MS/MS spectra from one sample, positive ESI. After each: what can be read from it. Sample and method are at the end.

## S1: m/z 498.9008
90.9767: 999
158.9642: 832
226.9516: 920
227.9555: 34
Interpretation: Reads as salt cluster ion (C7H3O10F6Na6+). Retention time: 8.3 min.

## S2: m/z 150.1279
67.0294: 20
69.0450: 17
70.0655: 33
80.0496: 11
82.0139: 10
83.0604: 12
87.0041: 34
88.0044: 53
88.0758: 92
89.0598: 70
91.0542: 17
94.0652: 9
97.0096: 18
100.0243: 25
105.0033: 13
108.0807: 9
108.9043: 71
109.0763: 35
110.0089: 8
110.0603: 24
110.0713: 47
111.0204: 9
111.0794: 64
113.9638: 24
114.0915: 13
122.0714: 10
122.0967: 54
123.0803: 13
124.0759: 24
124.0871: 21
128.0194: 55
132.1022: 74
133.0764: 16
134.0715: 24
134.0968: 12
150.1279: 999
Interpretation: Best ion formula, uncertain: C10H16N+. Retention time: 8.3 min.

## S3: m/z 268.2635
55.0547: 169 C4H7+
57.0704: 210 C4H9+
58.0656: 38 C3H8N+
60.0448: 264 C2H6NO+
69.0702: 643 C5H9+ (loss of C12H25NO)
70.0735: 38
71.0858: 92 C5H11+ (loss of C12H23NO)
81.0702: 27 C6H9+ (loss of C11H25NO)
83.0857: 480 C6H11+ (loss of C11H23NO)
84.0890: 23
85.1012: 83 C6H13+ (loss of C11H21NO)
97.1013: 317 C7H13+ (loss of C10H21NO)
98.1047: 26
100.1120: 27 C6H14N+ (loss of C11H20O)
111.1170: 237 C8H15+ (loss of C9H19NO)
125.1327: 85 C9H17+ (loss of C8H17NO)
139.1485: 48 C10H19+ (loss of C7H15NO)
183.0921: 24
184.1000: 193
185.1083: 67
209.2265: 55 C15H29+ (loss of C2H5NO)
211.1232: 68
212.1268: 22
226.1463: 35
226.2530: 465 C15H32N+ (loss of C2H2O)
227.2565: 73
268.2636: 999 C17H34NO+ precursor
Interpretation: Best ion formula, uncertain: C17H34NO+. Retention time: 8.3 min.

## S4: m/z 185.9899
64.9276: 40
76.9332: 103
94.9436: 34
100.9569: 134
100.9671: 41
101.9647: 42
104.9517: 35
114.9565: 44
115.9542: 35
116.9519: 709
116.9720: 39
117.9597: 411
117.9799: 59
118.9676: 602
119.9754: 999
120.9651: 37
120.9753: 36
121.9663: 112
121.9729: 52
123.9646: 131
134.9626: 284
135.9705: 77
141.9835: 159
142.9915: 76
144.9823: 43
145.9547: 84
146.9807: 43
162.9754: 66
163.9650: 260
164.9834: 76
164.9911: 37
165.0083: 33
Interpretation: Reads as inorganic or metal-containing ion. Retention time: 8.3 min.

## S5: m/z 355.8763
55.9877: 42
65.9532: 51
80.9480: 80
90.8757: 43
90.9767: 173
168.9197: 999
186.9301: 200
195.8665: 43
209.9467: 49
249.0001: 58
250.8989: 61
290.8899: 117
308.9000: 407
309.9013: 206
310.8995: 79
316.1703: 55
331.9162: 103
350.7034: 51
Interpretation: Reads as inorganic or metal-containing ion. Retention time: 8.3 min.

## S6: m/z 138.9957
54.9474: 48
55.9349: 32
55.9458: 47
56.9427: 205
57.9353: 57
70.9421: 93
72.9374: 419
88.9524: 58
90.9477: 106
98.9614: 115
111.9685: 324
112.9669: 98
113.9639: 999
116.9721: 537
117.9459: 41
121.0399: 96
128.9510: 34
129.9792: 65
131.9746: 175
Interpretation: Reads as inorganic or metal-containing ion. Retention time: 8.3 min.

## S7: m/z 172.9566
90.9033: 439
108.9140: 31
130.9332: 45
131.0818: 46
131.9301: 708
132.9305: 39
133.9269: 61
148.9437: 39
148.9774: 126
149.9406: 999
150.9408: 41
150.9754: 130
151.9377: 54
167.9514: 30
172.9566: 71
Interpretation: Reads as inorganic or metal-containing ion. Retention time: 8.4 min.

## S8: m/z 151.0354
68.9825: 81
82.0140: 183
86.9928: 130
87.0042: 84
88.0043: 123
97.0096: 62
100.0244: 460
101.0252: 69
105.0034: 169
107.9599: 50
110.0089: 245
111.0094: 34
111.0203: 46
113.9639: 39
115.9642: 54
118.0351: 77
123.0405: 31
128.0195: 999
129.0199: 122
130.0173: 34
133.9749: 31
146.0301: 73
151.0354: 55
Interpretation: Reads as magnesium adduct ion (MgC5H7N2O2+). Retention time: 8.4 min.

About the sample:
Source: Homo sapiens
Acquired on: Q Exactive
Study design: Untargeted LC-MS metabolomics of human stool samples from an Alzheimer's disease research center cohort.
Material: stool
Project: U19 Stanford ADRC Samples
MassIVE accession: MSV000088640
